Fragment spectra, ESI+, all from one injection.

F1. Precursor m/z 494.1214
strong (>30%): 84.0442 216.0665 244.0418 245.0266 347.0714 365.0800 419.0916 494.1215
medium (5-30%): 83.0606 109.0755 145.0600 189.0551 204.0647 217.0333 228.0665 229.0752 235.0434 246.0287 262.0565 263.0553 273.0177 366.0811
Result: Neutral losses: C2H5NO2 to 419.0916, C5H7NO3 to 365.0800. Likely formula C21H23N3O9S ([M+H]+, ion C21H24N3O9S+). Likely class: Carboxylic acids and derivatives. Retention 7.4 min.
Chance of each structure for C21H23N3O9S [M+H]+: CC1=C(SCC(NC(=O)CCC(N)C(=O)O)C(=O)NCC(=O)O)C(=O)c2c(O)cccc2C1=O, p=0.50 | not listed, p=0.50

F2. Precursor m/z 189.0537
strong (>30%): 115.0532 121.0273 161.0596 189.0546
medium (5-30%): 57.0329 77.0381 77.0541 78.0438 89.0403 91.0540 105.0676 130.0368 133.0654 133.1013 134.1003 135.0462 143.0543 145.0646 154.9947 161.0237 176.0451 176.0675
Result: Neutral losses: CO to 161.0596, C2H2O3 to 115.0532. [M+H]+ of C11H8O3; a weak lead is Plumbagin, CC1=CC(=O)c2c(O)cccc2C1=O or something close to it. Retention 7.5 min.
Chance of each structure for C11H8O3 [M+H]+: Plumbagin, CC1=CC(=O)c2c(O)cccc2C1=O, p=0.31 | Isoplumbagin, CC1=CC(=O)c2cccc(O)c2C1=O, p=0.07 | not listed, p=0.62

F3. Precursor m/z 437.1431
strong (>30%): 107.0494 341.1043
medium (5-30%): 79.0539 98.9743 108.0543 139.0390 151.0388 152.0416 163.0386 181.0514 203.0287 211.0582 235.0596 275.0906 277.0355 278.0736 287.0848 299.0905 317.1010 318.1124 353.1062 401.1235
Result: Neutral losses: 2 H2O to 401.1235, C6H10O5 to 275.0906. [M+H]+ of C21H24O10; a weak lead is Nothofagin, O=C(CCc1ccc(O)cc1)c1c(O)cc(O)c(C2OC(CO)C(O)C(O)C2O)c1O or something close to it. Retention 7.5 min.
Chance of each structure for C21H24O10 [M+H]+: Nothofagin, O=C(CCc1ccc(O)cc1)c1c(O)cc(O)c(C2OC(CO)C(O)C(O)C2O)c1O, p=0.14 | Phloridzin, O=C(CCc1ccc(O)cc1)c1c(O)cc(O)cc1OC1OC(CO)C(O)C(O)C1O, p=0.04 | not listed, p=0.82

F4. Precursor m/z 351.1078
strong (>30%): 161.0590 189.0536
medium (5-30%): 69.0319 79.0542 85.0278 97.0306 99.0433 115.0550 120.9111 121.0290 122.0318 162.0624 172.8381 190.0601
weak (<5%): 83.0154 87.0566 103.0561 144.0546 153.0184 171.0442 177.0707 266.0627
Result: Likely formula C17H18O8 ([M+H]+, ion C17H19O8+). Retention 7.3 min.

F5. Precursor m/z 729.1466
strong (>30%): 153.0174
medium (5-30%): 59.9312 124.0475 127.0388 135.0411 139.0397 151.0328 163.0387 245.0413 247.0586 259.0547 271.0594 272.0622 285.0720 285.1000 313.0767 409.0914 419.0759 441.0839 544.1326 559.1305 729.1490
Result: Likely formula C37H28O16 ([M+H]+, ion C37H29O16+). Retention 7.3 min.

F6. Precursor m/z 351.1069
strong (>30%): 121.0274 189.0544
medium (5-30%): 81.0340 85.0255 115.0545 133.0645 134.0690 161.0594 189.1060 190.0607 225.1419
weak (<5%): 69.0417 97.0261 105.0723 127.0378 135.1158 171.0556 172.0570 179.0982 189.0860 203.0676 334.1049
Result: Neutral losses: C6H10O5 to 189.0544. Likely formula C17H18O8 ([M+H]+, ion C17H19O8+). Retention 7.2 min.

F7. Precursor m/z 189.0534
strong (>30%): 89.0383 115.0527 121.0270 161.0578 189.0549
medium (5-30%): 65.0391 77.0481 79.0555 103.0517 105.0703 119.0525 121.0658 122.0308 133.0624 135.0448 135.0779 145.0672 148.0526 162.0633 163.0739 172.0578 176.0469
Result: Neutral losses: CO to 161.0578, C2H2O3 to 115.0527. Ion formula C11H9O3+; adduct and structure open. A better scan would help confirm this. Retention 7.5 min.

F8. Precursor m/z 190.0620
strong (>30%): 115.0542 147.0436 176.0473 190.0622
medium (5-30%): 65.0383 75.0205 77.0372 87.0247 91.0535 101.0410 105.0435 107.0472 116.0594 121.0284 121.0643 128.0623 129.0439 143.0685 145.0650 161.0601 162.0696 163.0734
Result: Low-mass fragments fit 91.0535 C7H7+. Often a marker: 91.0535 (benzyl or tropylium); isomers are possible. Candidate ion formulas, none certain: C7H13NO3P+ 0.69. The first would be C7H12NO3P as [M+H]+. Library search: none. Retention 7.3 min.

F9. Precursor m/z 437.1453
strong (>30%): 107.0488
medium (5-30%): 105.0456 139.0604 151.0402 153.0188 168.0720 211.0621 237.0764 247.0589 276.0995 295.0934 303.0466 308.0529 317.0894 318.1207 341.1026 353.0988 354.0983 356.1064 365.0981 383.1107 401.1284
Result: [M+H]+ of C21H24O10; probably Nothofagin, O=C(CCc1ccc(O)cc1)c1c(O)cc(O)c(C2OC(CO)C(O)C(O)C2O)c1O or a near isomer. A better scan would help confirm this. Retention 7.5 min.
Chance of each structure for C21H24O10 [M+H]+: Phloridzin, O=C(CCc1ccc(O)cc1)c1c(O)cc(O)cc1OC1OC(CO)C(O)C(O)C1O, p=0.08 | Nothofagin, O=C(CCc1ccc(O)cc1)c1c(O)cc(O)c(C2OC(CO)C(O)C(O)C2O)c1O, p=0.08 | O=C(CCc1ccc(O)cc1)c1c(O)cc(O)cc1OC1OC(O)C(O)C(CO)C1O, p=0.06 | O=C(CCc1ccc(OC2OC(CO)C(O)C(O)C2O)cc1)c1c(O)cc(O)cc1O, p=0.03 | not listed, p=0.75

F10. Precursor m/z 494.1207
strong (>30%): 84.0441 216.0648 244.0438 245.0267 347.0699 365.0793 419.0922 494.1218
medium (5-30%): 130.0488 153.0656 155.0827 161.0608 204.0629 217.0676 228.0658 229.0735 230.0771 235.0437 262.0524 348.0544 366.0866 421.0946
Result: Neutral losses: C5H7NO3 to 365.0793. Best ion formula, uncertain: C21H24N3O9S+. Retention 7.4 min.
Chance of each structure for C21H23N3O9S [M+H]+: CC1=C(SCC(NC(=O)CCC(N)C(=O)O)C(=O)NCC(=O)O)C(=O)c2c(O)cccc2C1=O, p=0.12 | not listed, p=0.88

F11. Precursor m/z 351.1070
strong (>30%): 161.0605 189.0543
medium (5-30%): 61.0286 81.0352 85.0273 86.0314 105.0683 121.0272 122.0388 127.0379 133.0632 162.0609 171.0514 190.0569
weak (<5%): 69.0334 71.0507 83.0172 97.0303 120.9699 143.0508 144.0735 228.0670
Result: Neutral losses: C6H10O5 to 189.0543. Best ion formula, uncertain: C17H19O8+. A better scan would help confirm this. Retention 7.2 min.

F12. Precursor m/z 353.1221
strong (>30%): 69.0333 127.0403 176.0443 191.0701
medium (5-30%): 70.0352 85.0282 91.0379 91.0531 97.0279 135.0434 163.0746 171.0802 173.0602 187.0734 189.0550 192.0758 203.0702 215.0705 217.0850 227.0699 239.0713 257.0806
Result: Neutral losses: C6H10O5 to 191.0701, C6H12O6 to 173.0602. Likely formula C17H20O8 ([M+H]+, ion C17H21O8+). Retention 7.3 min.

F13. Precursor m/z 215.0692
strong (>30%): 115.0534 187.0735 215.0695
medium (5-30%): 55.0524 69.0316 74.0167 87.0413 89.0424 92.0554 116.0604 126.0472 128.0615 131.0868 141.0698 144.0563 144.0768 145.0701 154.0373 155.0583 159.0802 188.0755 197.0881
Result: Neutral losses: CO to 187.0735, C2H2O3 to 141.0698. Likely formula C13H10O3 ([M+H]+, ion C13H11O3+). Retention 7.3 min.

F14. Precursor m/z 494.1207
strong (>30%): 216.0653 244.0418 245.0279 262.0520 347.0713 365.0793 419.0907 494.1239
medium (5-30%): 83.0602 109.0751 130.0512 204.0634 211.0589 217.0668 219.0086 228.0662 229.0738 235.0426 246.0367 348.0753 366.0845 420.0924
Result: Neutral losses: C2H5NO2 to 419.0907, C5H7NO3 to 365.0793. Likely formula C21H23N3O9S ([M+H]+, ion C21H24N3O9S+). Likely class: Carboxylic acids and derivatives. Retention 7.4 min.
Chance of each structure for C21H23N3O9S [M+H]+: CC1=C(SCC(NC(=O)CCC(N)C(=O)O)C(=O)NCC(=O)O)C(=O)c2c(O)cccc2C1=O, p=0.50 | not listed, p=0.50

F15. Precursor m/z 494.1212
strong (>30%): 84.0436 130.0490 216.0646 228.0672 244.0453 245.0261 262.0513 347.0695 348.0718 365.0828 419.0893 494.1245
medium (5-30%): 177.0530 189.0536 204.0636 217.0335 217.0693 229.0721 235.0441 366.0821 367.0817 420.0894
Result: Neutral losses: C2H5NO2 to 419.0893. Likely formula C21H23N3O9S ([M+H]+, ion C21H24N3O9S+). Likely class: Carboxylic acids and derivatives. Retention 7.4 min.
Chance of each structure for C21H23N3O9S [M+H]+: CC1=C(SCC(NC(=O)CCC(N)C(=O)O)C(=O)NCC(=O)O)C(=O)c2c(O)cccc2C1=O, p=0.50 | not listed, p=0.50

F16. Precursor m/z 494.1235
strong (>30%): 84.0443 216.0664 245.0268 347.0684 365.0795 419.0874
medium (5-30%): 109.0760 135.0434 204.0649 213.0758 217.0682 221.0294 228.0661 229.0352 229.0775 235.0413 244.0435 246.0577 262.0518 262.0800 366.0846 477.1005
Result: Best ion formula, uncertain: C21H24N3O9S+. Retention 7.4 min.
Chance of each structure for C21H23N3O9S [M+H]+: CC1=C(SCC(NC(=O)CCC(N)C(=O)O)C(=O)NCC(=O)O)C(=O)c2c(O)cccc2C1=O, p=0.12 | not listed, p=0.88

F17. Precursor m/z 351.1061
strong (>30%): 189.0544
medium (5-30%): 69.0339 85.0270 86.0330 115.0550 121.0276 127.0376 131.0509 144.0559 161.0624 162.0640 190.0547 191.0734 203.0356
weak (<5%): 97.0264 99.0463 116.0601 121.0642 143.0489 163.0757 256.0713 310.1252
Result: Neutral losses: C6H10O5 to 189.0544. Best ion formula, uncertain: C17H19O8+. A better scan would help confirm this. Retention 7.4 min.

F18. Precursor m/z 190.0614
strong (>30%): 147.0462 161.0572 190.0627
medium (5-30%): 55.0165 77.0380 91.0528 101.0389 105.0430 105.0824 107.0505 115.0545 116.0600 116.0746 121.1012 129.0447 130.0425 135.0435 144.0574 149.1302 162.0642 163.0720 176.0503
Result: Neutral losses: CH2O2 to 144.0574. Low-mass fragments fit 129.0447 C8H5N2+, 115.0545 C9H7+, 77.0380 C6H5+. No confident formula. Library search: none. Retention 7.3 min.

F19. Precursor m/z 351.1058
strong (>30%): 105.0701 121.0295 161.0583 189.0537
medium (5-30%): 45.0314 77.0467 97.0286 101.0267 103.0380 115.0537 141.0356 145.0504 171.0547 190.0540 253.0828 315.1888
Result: Neutral losses: C6H10O5 to 189.0537. Likely formula C17H18O8 ([M+H]+, ion C17H19O8+). A better scan would help confirm this. Retention 7.5 min.

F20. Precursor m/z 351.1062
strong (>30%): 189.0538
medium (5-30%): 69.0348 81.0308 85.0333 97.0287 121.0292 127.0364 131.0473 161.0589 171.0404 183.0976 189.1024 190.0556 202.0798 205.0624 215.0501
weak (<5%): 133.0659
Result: Neutral losses: C6H10O5 to 189.0538. Likely formula C17H18O8 ([M+H]+, ion C17H19O8+). A better scan would help confirm this. Retention 7.5 min.

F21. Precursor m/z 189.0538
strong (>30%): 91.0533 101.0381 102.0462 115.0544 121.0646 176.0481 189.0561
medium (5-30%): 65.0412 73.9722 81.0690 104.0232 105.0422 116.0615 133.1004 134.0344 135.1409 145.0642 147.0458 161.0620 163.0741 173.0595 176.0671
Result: Neutral losses: CO2 to 145.0642, C2H2O3 to 115.0544. Ion formula C11H9O3+; adduct and structure open. Retention 7.5 min.

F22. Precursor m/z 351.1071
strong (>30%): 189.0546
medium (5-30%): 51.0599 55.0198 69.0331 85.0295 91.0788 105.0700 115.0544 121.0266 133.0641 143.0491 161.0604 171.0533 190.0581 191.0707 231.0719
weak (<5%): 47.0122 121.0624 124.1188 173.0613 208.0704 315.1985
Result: Neutral losses: C6H10O5 to 189.0546. Best ion formula, uncertain: C17H19O8+. A better scan would help confirm this. Retention 7.5 min.

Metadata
Organism: Nepenthes x ventrata
MS platform: Bruker Daltonics maXis series
Time: 72 h
Treatment: fed Drosophila melanogaster
Material: leaf blade
Extract: polar (methanol buffer)
Method: concentrated injection, positive mode
Title: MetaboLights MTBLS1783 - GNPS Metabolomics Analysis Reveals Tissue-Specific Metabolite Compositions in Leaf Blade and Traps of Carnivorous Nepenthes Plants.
